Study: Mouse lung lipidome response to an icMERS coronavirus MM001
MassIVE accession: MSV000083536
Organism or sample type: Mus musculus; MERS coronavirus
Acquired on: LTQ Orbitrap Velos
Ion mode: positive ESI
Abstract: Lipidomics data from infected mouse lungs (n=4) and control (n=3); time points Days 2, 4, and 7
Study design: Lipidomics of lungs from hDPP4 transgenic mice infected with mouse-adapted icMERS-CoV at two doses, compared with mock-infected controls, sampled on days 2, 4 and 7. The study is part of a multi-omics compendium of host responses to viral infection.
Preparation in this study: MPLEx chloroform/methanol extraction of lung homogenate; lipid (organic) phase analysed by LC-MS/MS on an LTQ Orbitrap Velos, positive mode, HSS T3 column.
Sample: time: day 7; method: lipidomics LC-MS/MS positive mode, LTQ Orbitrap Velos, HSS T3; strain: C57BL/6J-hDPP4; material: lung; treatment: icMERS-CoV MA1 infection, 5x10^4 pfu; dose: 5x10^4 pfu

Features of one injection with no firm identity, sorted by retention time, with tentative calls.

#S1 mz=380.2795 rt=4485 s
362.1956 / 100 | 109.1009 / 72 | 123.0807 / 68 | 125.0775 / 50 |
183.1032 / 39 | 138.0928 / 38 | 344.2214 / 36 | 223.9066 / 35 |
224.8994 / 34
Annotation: Best ion formula, uncertain: C22H38NO4+.

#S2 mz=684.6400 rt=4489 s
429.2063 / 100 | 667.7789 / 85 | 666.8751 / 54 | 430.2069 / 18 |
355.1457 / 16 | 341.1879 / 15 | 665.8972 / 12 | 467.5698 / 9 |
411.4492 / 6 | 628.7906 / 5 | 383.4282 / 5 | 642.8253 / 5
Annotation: Likely siloxane background ion. A better scan would help confirm this. (p = 0.93)

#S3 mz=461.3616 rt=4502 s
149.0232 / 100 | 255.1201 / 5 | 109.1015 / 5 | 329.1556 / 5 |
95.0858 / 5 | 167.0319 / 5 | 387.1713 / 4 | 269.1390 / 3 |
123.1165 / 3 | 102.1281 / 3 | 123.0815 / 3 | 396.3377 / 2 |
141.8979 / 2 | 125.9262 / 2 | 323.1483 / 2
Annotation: Best ion formula, uncertain: C29H49O4+. The call may need more than this one scan. (p = 0.71).
Annotated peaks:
95.0858 C7H11+
109.1015 C8H13+
149.0232 C8H5O3+

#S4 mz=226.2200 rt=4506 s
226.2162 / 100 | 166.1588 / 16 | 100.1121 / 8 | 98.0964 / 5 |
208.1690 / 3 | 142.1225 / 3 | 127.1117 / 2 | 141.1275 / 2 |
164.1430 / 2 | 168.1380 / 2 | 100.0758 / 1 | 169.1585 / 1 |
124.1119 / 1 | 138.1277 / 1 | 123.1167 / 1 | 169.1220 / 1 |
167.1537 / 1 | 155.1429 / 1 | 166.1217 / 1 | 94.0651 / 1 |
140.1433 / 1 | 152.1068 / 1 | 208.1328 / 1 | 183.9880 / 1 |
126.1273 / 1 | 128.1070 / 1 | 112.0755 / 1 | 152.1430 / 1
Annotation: Formula: undetermined. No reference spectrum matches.

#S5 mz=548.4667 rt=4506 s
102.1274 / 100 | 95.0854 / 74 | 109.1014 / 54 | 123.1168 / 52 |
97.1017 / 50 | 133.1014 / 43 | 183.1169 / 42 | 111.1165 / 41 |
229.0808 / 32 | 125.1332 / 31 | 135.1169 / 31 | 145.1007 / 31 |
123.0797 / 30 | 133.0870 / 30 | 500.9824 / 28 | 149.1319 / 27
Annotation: Best ion formula, uncertain: C34H62NO4+. (p = 0.54).
Annotated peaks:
95.0854 C7H11+
97.1017 C7H13+
102.1274 C6H16N+
109.1014 C8H13+
111.1165 C8H15+
123.0797 C8H11O+
123.1168 C9H15+
125.1332 C9H17+
133.1014 C10H13+
135.1169 C10H15+
145.1007 C11H13+
149.1319 C11H17+
183.1169 C14H15+

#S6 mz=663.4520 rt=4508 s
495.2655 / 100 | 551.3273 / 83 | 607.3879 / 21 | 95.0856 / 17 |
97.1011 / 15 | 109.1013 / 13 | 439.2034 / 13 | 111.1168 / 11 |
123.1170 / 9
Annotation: Likely Tris(2,4-di-tert-butylphenyl)phosphate, CC(C)(C)c1ccc(OP(=O)(Oc2ccc(C(C)(C)C)cc2C(C)(C)C)Oc2ccc(C(C)(C)C)cc2C(C)(C)C)c(C(C)(C)C)c1 (C42H63O4P, [M+H]+). Class: Organic phosphoric acids and derivatives. (p = 0.78).
Annotated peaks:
95.0856 C7H11+
97.1011 C7H13+
109.1013 C8H13+
111.1168 C8H15+
123.1170 C9H15+
439.2034 C26H32O4P+
495.2655 C30H40O4P+ (loss of C12H24)
551.3273 C34H48O4P+ (loss of C8H16)
607.3879 C38H56O4P+ (loss of C4H8)
Possible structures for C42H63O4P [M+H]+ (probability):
Tris(2,4-di-tert-butylphenyl)phosphate, CC(C)(C)c1ccc(OP(=O)(Oc2ccc(C(C)(C)C)cc2C(C)(C)C)Oc2ccc(C(C)(C)C)cc2C(C)(C)C)c(C(C)(C)C)c1, p=0.78
tris(3,5-ditert-butylphenyl) phosphate, CC(C)(C)c1cc(OP(=O)(Oc2cc(C(C)(C)C)cc(C(C)(C)C)c2)Oc2cc(C(C)(C)C)cc(C(C)(C)C)c2)cc(C(C)(C)C)c1, p=0.04
none of these, p=0.18

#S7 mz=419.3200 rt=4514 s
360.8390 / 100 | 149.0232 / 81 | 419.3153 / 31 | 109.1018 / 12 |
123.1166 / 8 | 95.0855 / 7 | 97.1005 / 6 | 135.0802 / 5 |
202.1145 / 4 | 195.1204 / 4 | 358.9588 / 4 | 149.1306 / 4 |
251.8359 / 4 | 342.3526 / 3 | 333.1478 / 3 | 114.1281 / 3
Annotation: Low-mass fragments fit 123.1166 C9H15+, 109.1018 C8H13+, 97.1005 C7H13+, 95.0855 C7H11+. Formula: undetermined. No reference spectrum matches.

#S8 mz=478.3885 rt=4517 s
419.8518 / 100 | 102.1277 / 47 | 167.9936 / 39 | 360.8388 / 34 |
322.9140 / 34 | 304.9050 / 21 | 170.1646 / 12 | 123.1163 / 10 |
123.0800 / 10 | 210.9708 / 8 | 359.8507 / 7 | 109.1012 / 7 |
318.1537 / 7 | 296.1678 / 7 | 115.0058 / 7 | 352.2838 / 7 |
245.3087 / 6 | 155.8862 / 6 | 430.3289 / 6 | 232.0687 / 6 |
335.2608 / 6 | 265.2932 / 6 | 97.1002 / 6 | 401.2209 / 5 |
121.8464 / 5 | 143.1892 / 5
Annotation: Low-mass fragments fit 170.1646 C9H20N3+, 123.1163 C9H15+, 109.1012 C8H13+, 102.1277 C6H16N+, 97.1002 C7H13+. Formula: undetermined. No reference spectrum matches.

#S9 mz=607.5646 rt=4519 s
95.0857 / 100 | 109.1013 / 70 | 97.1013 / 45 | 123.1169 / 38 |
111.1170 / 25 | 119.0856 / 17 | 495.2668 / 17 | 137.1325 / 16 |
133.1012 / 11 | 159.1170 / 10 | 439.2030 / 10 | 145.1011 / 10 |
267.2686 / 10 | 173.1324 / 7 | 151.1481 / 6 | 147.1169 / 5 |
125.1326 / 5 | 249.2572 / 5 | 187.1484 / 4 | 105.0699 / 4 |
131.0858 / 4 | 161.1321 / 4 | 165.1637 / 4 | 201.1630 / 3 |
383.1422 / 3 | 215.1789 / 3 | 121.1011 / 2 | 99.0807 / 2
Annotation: The ion is C39H75O4+. Class: Glycerolipids. (p = 1.00).
Annotated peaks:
95.0857 C7H11+
97.1013 C7H13+
105.0699 C8H9+
109.1013 C8H13+
111.1170 C8H15+
119.0856 C9H11+
123.1169 C9H15+
125.1326 C9H17+
133.1012 C10H13+
137.1325 C10H17+
145.1011 C11H13+
147.1169 C11H15+
151.1481 C11H19+
159.1170 C12H15+
173.1324 C13H17+
187.1484 C14H19+
249.2572 C18H33+
267.2686 C18H35O+

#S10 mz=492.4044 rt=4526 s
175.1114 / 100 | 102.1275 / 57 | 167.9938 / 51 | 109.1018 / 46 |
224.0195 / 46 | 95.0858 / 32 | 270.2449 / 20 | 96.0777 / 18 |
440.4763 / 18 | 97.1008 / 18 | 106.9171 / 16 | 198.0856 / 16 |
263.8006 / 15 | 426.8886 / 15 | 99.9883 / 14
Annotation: Best ion formula, uncertain: C30H54NO4+. (p = 0.79).
Annotated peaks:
95.0858 C7H11+
97.1008 C7H13+
102.1275 C6H16N+
109.1018 C8H13+
175.1114 C12H15O+

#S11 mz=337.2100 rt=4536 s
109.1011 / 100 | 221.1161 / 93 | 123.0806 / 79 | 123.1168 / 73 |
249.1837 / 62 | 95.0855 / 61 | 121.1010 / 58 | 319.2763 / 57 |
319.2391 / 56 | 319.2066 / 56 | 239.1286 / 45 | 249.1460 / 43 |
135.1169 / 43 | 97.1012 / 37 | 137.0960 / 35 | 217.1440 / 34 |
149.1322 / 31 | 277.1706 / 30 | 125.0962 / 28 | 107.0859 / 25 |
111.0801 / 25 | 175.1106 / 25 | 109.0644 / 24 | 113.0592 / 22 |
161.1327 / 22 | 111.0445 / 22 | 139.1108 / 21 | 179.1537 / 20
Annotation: Low-mass fragments fit 149.1322 C11H17+, 135.1169 C10H15+, 123.1168 C9H15+, 121.1010 C9H13+, 111.0445 C6H7O2+, 109.1011 C8H13+, 107.0859 C8H11+, 97.1012 C7H13+, 95.0855 C7H11+. Formula: undetermined. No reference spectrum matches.

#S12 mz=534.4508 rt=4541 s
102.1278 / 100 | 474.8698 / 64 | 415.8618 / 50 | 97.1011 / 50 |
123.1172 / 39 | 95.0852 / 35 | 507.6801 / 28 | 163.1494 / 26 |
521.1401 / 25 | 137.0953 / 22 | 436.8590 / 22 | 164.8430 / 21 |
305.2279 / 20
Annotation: Best ion formula, uncertain: C33H60NO4+.

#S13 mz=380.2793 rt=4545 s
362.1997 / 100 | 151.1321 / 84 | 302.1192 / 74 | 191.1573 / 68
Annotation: Best ion formula, uncertain: C22H38NO4+.

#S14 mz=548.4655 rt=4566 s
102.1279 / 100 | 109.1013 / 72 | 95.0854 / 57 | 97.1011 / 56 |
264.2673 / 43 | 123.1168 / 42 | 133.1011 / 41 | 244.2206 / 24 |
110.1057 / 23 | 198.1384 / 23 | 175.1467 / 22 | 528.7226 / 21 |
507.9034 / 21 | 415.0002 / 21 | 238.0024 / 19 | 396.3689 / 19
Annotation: Best ion formula, uncertain: C34H62NO4+. A better scan would help confirm this. (p = 0.57).
Annotated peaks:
95.0854 C7H11+
97.1011 C7H13+
102.1279 C6H16N+
109.1013 C8H13+
123.1168 C9H15+
133.1011 C10H13+
264.2673 C18H34N+

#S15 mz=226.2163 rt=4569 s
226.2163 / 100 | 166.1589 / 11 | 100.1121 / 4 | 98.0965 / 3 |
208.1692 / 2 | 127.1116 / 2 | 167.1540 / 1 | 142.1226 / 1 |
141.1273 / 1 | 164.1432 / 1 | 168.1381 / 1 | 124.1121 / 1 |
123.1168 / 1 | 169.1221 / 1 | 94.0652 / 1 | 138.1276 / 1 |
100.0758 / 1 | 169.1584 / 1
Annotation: Ion C14H28NO+, likely [M+H]+ of C14H27NO; structure open. (p = 0.86).
Annotated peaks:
94.0652 C6H8N+ (loss of C8H20O)
98.0965 C6H12N+ (loss of C8H16O)
100.0758 C5H10NO+ (loss of C9H18)
100.1121 C6H14N+ (loss of C8H14O)
123.1168 C9H15+ (loss of C5H13NO)
124.1121 C8H14N+ (loss of C6H14O)
127.1116 C8H15O+ (loss of C6H13N)
138.1276 C9H16N+ (loss of C5H12O)
141.1273 C9H17O+ (loss of C5H11N)
142.1226 C8H16NO+ (loss of C6H12)
164.1432 C11H18N+ (loss of C3H10O)
166.1589 C11H20N+ (loss of C3H8O)
168.1381 C10H18NO+ (loss of C4H10)
169.1584 C11H21O+ (loss of C3H7N)
226.2163 C14H28NO+ precursor

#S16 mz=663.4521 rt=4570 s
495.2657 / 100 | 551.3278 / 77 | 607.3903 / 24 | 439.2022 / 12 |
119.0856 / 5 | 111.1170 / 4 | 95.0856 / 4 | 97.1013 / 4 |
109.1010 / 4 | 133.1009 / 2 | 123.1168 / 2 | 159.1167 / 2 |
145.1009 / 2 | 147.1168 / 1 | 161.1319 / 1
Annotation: Likely Tris(2,4-di-tert-butylphenyl)phosphate, CC(C)(C)c1ccc(OP(=O)(Oc2ccc(C(C)(C)C)cc2C(C)(C)C)Oc2ccc(C(C)(C)C)cc2C(C)(C)C)c(C(C)(C)C)c1 (C42H63O4P, [M+H]+). Class: Organic phosphoric acids and derivatives. (p = 0.79).
Annotated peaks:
119.0856 C9H11+
439.2022 C26H32O4P+
495.2657 C30H40O4P+ (loss of C12H24)
551.3278 C34H48O4P+ (loss of C8H16)
607.3903 C38H56O4P+ (loss of C4H8)
Possible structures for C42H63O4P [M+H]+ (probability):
Tris(2,4-di-tert-butylphenyl)phosphate, CC(C)(C)c1ccc(OP(=O)(Oc2ccc(C(C)(C)C)cc2C(C)(C)C)Oc2ccc(C(C)(C)C)cc2C(C)(C)C)c(C(C)(C)C)c1, p=0.79
tris(3,5-ditert-butylphenyl) phosphate, CC(C)(C)c1cc(OP(=O)(Oc2cc(C(C)(C)C)cc(C(C)(C)C)c2)Oc2cc(C(C)(C)C)cc(C(C)(C)C)c2)cc(C(C)(C)C)c1, p=0.04
none of these, p=0.17

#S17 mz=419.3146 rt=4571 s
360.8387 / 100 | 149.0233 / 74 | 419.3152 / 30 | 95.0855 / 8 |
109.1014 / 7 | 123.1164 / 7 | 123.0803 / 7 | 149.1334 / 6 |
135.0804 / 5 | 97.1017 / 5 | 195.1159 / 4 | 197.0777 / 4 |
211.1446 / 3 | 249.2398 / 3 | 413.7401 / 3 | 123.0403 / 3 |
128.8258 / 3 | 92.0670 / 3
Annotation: Ion C26H43O4+, likely [M+H]+ of C26H42O4; structure open.

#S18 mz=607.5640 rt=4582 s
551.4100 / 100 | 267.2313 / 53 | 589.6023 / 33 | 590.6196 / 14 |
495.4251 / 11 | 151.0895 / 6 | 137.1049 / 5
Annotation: The ion is C39H75O4+. A better scan would help confirm this.

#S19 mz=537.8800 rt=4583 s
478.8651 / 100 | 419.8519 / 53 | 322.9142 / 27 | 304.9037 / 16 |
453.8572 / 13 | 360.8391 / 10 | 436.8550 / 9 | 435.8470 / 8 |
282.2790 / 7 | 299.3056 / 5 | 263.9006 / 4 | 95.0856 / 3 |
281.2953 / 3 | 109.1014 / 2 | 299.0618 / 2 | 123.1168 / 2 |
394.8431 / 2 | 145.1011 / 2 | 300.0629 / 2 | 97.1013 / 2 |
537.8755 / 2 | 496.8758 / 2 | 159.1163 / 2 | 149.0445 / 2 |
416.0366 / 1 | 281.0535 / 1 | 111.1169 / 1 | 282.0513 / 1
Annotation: Likely inorganic or metal-containing ion. (p = 0.80)
